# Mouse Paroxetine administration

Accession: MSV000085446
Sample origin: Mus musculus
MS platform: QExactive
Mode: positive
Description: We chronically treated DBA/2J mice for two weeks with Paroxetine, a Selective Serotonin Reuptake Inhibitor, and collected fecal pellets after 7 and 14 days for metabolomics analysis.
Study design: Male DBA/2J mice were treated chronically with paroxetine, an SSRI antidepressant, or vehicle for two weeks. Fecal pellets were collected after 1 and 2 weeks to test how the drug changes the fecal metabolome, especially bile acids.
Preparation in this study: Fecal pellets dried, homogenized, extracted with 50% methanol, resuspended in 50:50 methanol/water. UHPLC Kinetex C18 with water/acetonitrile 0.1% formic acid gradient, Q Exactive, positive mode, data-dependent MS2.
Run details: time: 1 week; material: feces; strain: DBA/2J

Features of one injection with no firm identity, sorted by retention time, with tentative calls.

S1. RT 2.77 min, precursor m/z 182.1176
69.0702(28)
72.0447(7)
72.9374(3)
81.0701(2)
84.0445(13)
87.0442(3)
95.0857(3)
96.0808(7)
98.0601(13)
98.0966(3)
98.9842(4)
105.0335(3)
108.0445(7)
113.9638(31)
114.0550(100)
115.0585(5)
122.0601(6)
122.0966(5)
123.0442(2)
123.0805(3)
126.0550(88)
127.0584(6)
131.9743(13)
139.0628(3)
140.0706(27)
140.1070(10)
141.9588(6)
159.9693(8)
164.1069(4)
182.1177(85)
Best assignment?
C10H16NO2+; most likely C10H15NO2 as [M+H]+. No structure assigned. Estimated probability 0.89.
Fragment ions: 69.0702 = C5H9+ (C5H7NO2 lost) | 72.0447 = C3H6NO+ (C7H10O lost) | 84.0445 = C4H6NO+ (C6H10O lost) | 96.0808 = C6H10N+ (C4H6O2 lost) | 98.0601 = C5H8NO+ (C5H8O lost) | 108.0445 = C6H6NO+ (C4H10O lost) | 114.0550 = C5H8NO2+ (C5H8 lost) | 122.0601 = C7H8NO+ (C3H8O lost) | 122.0966 = C8H12N+ (C2H4O2 lost) | 126.0550 = C6H8NO2+ (C4H8 lost) | 140.0706 = C7H10NO2+ (C3H6 lost) | 140.1070 = C8H14NO+ (C2H2O lost) | 164.1069 = C10H14NO+ (H2O lost) | 182.1177 = precursor

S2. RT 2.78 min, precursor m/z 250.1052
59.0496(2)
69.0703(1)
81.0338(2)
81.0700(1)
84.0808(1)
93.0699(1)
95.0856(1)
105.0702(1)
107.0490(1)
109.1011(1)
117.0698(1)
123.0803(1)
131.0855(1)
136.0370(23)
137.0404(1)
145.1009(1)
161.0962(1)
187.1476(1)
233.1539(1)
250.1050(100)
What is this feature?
C11H17NNaO4+; most likely C11H17NO4 as [M+Na]+. No structure assigned. Estimated probability 0.89.
Fragment ions: 59.0496 = C3H7O+ (C8H10NNaO3 lost) | 81.0338 = C5H5O+ (C6H12NNaO3 lost) | 84.0808 = C5H10N+ (C6H7NaO4 lost) | 93.0699 = C7H9+ (C4H8NNaO4 lost) | 95.0856 = C7H11+ (C4H6NNaO4 lost) | 107.0490 = C7H7O+ (C4H10NNaO3 lost) | 117.0698 = C9H9+ (C2H8NNaO4 lost) | 123.0803 = C8H11O+ (C3H6NNaO3 lost) | 136.0370 = C5H7NNaO2+ (C6H10O2 lost) | 161.0962 = C11H13O+ (H4NNaO3 lost) | 250.1050 = precursor

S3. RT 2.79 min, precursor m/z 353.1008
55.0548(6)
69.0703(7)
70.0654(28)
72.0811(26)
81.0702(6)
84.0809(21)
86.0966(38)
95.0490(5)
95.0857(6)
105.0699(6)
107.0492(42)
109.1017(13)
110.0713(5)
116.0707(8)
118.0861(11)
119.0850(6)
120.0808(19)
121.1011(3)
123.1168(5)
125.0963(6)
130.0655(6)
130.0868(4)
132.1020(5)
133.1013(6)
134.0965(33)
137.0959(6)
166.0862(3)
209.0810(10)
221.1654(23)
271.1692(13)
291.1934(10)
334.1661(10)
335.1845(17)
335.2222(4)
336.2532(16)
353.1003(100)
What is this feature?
Fragments with one fitting formula: 134.0965 C9H12N+, 133.1013 C10H13+, 130.0868 C6H12NO2+, 130.0655 C9H8N+, 123.1168 C9H15+, 121.1011 C9H13+, 119.0850 C9H11+, 118.0861 C5H12NO2+, 116.0707 C5H10NO2+, 109.1017 C8H13+, 105.0699 C8H9+, 95.0857 C7H11+, 86.0966 C5H12N+, 84.0809 C5H10N+, 81.0702 C6H9+, 72.0811 C4H10N+, 70.0654 C4H8N+, 69.0703 C5H9+, 55.0548 C4H7+. Tentative formulas, best first: C12H21N2O8S+ 0.11.

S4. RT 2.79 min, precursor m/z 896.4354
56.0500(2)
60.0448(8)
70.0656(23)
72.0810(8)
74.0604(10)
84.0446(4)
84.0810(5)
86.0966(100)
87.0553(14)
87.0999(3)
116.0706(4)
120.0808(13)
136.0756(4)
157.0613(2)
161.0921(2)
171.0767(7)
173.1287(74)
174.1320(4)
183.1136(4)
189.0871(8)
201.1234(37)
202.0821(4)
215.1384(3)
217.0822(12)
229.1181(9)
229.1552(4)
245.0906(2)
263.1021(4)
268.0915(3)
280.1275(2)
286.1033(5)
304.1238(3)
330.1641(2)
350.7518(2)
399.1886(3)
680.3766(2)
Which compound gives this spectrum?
Ion formula probably C39H62N9O15+. Estimated probability 0.66.
Fragment ions: 60.0448 = C2H6NO+ | 70.0656 = C4H8N+ | 72.0810 = C4H10N+ | 74.0604 = C3H8NO+ | 84.0810 = C5H10N+ | 86.0966 = C5H12N+ | 87.0553 = C3H7N2O+ | 136.0756 = C8H10NO+ | 171.0767 = C7H11N2O3+ | 173.1287 = C8H17N2O2+ | 183.1136 = C9H15N2O2+ | 189.0871 = C7H13N2O4+ | 201.1234 = C9H17N2O3+ | 229.1181 = C10H17N2O4+

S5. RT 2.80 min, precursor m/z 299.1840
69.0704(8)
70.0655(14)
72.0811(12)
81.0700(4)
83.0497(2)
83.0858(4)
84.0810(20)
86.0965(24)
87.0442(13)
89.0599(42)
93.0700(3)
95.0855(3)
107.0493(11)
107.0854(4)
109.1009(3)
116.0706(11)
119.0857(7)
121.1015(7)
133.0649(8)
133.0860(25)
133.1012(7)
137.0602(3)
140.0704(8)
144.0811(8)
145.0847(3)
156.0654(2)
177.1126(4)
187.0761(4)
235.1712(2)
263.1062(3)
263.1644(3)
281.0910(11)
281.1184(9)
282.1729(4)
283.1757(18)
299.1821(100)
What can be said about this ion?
Fragments with one fitting formula: 144.0811 C10H10N+, 133.1012 C10H13+, 121.1015 C9H13+, 119.0857 C9H11+, 109.1009 C8H13+, 107.0854 C8H11+, 95.0855 C7H11+, 93.0700 C7H9+, 89.0599 C4H9O2+, 87.0442 C4H7O2+, 86.0965 C5H12N+, 84.0810 C5H10N+, 83.0858 C6H11+, 83.0497 C5H7O+, 81.0700 C6H9+, 72.0811 C4H10N+, 70.0655 C4H8N+, 69.0704 C5H9+.

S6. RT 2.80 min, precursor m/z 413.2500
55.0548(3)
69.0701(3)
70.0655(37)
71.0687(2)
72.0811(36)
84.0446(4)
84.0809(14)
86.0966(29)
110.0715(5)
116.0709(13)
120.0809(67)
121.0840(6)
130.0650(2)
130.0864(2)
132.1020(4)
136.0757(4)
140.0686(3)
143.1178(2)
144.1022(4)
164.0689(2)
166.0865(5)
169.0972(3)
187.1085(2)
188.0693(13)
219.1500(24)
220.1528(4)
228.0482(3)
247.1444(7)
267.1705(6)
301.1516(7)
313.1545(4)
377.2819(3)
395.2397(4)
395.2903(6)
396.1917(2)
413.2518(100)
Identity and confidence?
Fragments with one fitting formula: 116.0709 C5H10NO2+, 86.0966 C5H12N+, 84.0809 C5H10N+, 84.0446 C4H6NO+, 72.0811 C4H10N+, 70.0655 C4H8N+.

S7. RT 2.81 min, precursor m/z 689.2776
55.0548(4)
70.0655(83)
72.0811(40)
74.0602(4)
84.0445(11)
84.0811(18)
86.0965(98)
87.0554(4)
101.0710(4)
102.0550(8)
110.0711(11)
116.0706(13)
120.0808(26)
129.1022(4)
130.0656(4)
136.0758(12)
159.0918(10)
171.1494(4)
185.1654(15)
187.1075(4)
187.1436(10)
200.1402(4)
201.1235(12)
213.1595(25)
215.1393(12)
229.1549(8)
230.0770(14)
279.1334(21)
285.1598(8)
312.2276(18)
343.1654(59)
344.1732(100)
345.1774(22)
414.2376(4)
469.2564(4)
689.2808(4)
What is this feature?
Fragments with one fitting formula: 159.0918 C10H11N2+, 116.0706 C5H10NO2+, 110.0711 C5H8N3+, 102.0550 C4H8NO2+, 86.0965 C5H12N+, 84.0811 C5H10N+, 84.0445 C4H6NO+, 72.0811 C4H10N+, 70.0655 C4H8N+.

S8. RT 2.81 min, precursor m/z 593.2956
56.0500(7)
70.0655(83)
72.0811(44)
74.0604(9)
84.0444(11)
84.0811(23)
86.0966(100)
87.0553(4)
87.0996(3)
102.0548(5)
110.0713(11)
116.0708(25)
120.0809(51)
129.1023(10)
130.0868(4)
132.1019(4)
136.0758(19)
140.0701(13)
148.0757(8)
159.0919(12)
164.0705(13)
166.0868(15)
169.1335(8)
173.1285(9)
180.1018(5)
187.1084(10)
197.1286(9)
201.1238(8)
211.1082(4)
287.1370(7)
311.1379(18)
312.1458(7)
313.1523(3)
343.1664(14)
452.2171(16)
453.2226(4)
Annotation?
Fragments with one fitting formula: 159.0919 C10H11N2+, 116.0708 C5H10NO2+, 86.0966 C5H12N+, 84.0811 C5H10N+, 84.0444 C4H6NO+, 74.0604 C3H8NO+, 72.0811 C4H10N+, 70.0655 C4H8N+, 56.0500 C3H6N+.

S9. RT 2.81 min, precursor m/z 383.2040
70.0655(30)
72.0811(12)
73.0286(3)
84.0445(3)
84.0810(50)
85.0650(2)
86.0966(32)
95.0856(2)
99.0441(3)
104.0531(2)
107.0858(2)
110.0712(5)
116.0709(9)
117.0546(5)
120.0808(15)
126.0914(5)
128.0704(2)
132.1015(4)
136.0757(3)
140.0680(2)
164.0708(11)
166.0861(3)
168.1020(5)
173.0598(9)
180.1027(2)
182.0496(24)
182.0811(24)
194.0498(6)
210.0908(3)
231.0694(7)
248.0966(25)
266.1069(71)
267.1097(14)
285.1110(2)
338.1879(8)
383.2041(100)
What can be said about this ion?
Fragments with one fitting formula: 117.0546 C5H9O3+, 116.0709 C5H10NO2+, 86.0966 C5H12N+, 84.0810 C5H10N+, 72.0811 C4H10N+, 70.0655 C4H8N+.

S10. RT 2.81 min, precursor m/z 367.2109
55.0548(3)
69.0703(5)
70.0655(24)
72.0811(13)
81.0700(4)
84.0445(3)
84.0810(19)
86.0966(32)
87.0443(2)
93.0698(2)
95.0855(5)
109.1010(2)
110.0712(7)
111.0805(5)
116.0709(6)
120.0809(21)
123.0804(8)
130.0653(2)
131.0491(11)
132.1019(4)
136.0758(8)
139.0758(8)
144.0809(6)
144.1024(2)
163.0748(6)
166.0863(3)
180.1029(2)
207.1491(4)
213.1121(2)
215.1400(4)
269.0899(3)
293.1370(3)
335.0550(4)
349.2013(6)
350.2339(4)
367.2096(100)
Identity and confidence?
Neutral losses: H2O to 349.2013. Fragments with one fitting formula: 144.1024 C7H14NO2+, 144.0809 C10H10N+, 130.0653 C9H8N+, 116.0709 C5H10NO2+, 109.1010 C8H13+, 95.0855 C7H11+, 93.0698 C7H9+, 87.0443 C4H7O2+, 86.0966 C5H12N+, 84.0810 C5H10N+, 84.0445 C4H6NO+, 81.0700 C6H9+, 72.0811 C4H10N+, 70.0655 C4H8N+, 69.0703 C5H9+, 55.0548 C4H7+. Tentative formulas, best first: C21H27N4O2+ 0.21.

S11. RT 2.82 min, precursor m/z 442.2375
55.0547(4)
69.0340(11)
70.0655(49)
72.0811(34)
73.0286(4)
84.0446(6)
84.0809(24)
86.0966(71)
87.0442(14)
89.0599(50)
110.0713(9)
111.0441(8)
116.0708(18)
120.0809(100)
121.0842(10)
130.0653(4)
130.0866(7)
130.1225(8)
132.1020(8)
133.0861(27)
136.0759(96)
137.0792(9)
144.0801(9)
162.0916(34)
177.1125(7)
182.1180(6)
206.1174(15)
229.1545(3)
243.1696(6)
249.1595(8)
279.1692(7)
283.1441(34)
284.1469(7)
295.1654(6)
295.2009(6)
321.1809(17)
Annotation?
Fragments with one fitting formula: 144.0801 C10H10N+, 130.0866 C6H12NO2+, 116.0708 C5H10NO2+, 89.0599 C4H9O2+, 87.0442 C4H7O2+, 86.0966 C5H12N+, 84.0809 C5H10N+, 84.0446 C4H6NO+, 72.0811 C4H10N+, 70.0655 C4H8N+, 69.0340 C4H5O+. Tentative formulas, best first: C21H36N3O5S+ 0.11.

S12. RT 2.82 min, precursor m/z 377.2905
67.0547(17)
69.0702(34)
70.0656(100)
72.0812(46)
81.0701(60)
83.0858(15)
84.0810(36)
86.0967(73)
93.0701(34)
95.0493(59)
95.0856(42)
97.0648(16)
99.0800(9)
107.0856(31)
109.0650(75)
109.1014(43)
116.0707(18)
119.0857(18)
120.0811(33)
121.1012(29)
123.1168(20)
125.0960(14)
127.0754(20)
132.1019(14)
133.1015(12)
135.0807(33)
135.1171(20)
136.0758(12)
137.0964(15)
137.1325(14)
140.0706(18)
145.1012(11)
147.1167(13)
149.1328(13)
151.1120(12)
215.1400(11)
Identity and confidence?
Fragments with one fitting formula: 149.1328 C11H17+, 147.1167 C11H15+, 145.1012 C11H13+, 137.1325 C10H17+, 135.1171 C10H15+, 133.1015 C10H13+, 123.1168 C9H15+, 121.1012 C9H13+, 119.0857 C9H11+, 116.0707 C5H10NO2+, 109.1014 C8H13+, 107.0856 C8H11+, 95.0856 C7H11+, 93.0701 C7H9+, 86.0967 C5H12N+, 84.0810 C5H10N+, 83.0858 C6H11+, 81.0701 C6H9+, 72.0812 C4H10N+, 70.0656 C4H8N+, 69.0702 C5H9+, 67.0547 C5H7+. Tentative formulas, best first: C21H37N4O2+ 0.18.

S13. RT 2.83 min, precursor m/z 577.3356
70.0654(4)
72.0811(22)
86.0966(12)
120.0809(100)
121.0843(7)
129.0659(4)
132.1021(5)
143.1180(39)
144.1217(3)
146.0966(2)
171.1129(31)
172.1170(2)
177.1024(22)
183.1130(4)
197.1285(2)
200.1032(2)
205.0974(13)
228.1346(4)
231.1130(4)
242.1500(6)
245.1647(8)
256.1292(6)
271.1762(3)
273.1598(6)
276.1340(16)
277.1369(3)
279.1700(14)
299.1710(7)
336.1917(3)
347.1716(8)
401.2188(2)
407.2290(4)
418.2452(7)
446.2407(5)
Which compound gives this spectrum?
C28H45N6O7+; most likely C28H44N6O7 as [M+H]+. No structure assigned. Estimated probability 0.88.
Fragment ions: 70.0654 = C4H8N+ | 72.0811 = C4H10N+ | 86.0966 = C5H12N+ | 132.1021 = C6H14NO2+ | 143.1180 = C7H15N2O+ | 171.1129 = C8H15N2O2+ | 177.1024 = C10H13N2O+ | 205.0974 = C11H13N2O2+ | 231.1130 = C13H15N2O2+ | 242.1500 = C11H20N3O3+ | 245.1647 = C15H21N2O+ | 256.1292 = C11H18N3O4+ | 273.1598 = C16H21N2O2+ | 276.1340 = C14H18N3O3+ | 279.1700 = C15H23N2O3+ | 299.1710 = C13H23N4O4+ | 347.1716 = C17H23N4O4+ | 407.2290 = C20H31N4O5+ (C8H14N2O2 lost) | 418.2452 = C21H32N5O4+ (C7H13NO3 lost) | 446.2407 = C22H32N5O5+ (C6H13NO2 lost)

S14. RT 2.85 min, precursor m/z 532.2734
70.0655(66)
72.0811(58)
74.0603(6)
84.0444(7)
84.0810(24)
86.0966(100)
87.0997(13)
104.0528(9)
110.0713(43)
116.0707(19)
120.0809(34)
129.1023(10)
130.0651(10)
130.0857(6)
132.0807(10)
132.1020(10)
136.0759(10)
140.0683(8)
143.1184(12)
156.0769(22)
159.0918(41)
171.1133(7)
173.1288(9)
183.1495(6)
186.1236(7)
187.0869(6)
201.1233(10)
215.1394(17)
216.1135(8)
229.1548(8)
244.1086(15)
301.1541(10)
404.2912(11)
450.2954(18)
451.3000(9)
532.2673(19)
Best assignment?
C26H38N5O7+; most likely C26H37N5O7 as [M+H]+. No structure assigned. Estimated probability 0.75.
Ranked candidates for C26H37N5O7 [M+H]+: CC(C)CC(NC(=O)C(NC(=O)C(N)Cc1c[nH]c2ccccc12)C(C)C)C(=O)NC(CC(=O)O)C(=O)O (in silico) 0.08 | CCC(C)C(NC(=O)C(NC(=O)C(N)Cc1c[nH]c2ccccc12)C(C)C)C(=O)NC(CC(=O)O)C(=O)O (in silico) 0.03 | something else 0.89
Fragment ions: 70.0655 = C4H8N+ | 72.0811 = C4H10N+ | 74.0603 = C3H8NO+ | 84.0444 = C4H6NO+ | 84.0810 = C5H10N+ | 86.0966 = C5H12N+ | 110.0713 = C5H8N3+ | 116.0707 = C5H10NO2+ | 129.1023 = C6H13N2O+ | 130.0651 = C9H8N+ | 130.0857 = C6H12NO2+ | 132.0807 = C9H10N+ | 132.1020 = C6H14NO2+ | 136.0759 = C8H10NO+ | 143.1184 = C7H15N2O+ | 156.0769 = C6H10N3O2+ | 159.0918 = C10H11N2+ | 171.1133 = C8H15N2O2+ | 173.1288 = C8H17N2O2+ | 183.1495 = C10H19N2O+ | 186.1236 = C8H16N3O2+ | 187.0869 = C11H11N2O+ | 201.1233 = C9H17N2O3+ | 215.1394 = C10H19N2O3+ | 216.1135 = C12H14N3O+ | 229.1548 = C11H21N2O3+ | 244.1086 = C13H14N3O2+ | 301.1541 = C17H21N2O3+ | 404.2912 = C23H38N3O3+ (C3N2O4 lost)

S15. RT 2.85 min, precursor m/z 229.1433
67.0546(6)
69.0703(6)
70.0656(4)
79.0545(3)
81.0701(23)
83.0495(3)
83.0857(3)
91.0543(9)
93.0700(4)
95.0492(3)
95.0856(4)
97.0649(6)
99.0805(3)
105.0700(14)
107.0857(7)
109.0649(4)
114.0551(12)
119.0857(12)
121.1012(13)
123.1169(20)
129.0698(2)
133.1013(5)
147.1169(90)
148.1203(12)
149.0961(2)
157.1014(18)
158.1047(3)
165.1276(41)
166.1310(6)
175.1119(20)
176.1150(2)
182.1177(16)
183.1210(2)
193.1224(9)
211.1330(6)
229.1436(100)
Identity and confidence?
Likely the lipid FA 12:2;O2 (C12H20O4, [M+H]+). Estimated probability 0.77.
Fragment ions: 67.0546 = C5H7+ (C7H14O4 lost) | 69.0703 = C5H9+ (C7H12O4 lost) | 81.0701 = C6H9+ (C6H12O4 lost) | 91.0543 = C7H7+ (C5H14O4 lost) | 93.0700 = C7H9+ (C5H12O4 lost) | 95.0856 = C7H11+ (C5H10O4 lost) | 97.0649 = C6H9O+ (C6H12O3 lost) | 105.0700 = C8H9+ (C4H12O4 lost) | 107.0857 = C8H11+ (C4H10O4 lost) | 109.0649 = C7H9O+ (C5H12O3 lost) | 119.0857 = C9H11+ (C3H10O4 lost) | 121.1012 = C9H13+ (C3H8O4 lost) | 123.1169 = C9H15+ (C3H6O4 lost) | 133.1013 = C10H13+ (C2H8O4 lost) | 147.1169 = C11H15+ (CH6O4 lost) | 157.1014 = C12H13+ (H8O4 lost) | 165.1276 = C11H17O+ (CH2O2 + H2O lost) | 175.1119 = C12H15O+ (3 H2O lost) | 193.1224 = C12H17O2+ (2 H2O lost) | 211.1330 = C12H19O3+ (H2O lost) | 229.1436 = precursor

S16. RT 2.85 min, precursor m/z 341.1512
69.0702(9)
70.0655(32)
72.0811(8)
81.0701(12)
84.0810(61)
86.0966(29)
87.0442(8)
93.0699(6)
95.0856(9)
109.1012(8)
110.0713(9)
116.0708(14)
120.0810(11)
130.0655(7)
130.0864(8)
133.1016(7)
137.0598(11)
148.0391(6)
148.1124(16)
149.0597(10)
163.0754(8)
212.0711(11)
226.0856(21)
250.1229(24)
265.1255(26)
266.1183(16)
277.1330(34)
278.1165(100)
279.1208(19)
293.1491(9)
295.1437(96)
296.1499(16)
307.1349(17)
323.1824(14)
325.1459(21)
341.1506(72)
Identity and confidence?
Neutral losses: C2H5NO2 to 266.1183. Fragments with one fitting formula: 148.1124 C10H14N+, 133.1016 C10H13+, 130.0655 C9H8N+, 116.0708 C5H10NO2+, 109.1012 C8H13+, 95.0856 C7H11+, 93.0699 C7H9+, 87.0442 C4H7O2+, 86.0966 C5H12N+, 84.0810 C5H10N+, 81.0701 C6H9+, 72.0811 C4H10N+, 70.0655 C4H8N+, 69.0702 C5H9+. Tentative formulas, best first: C19H21N2O4+ 0.31.
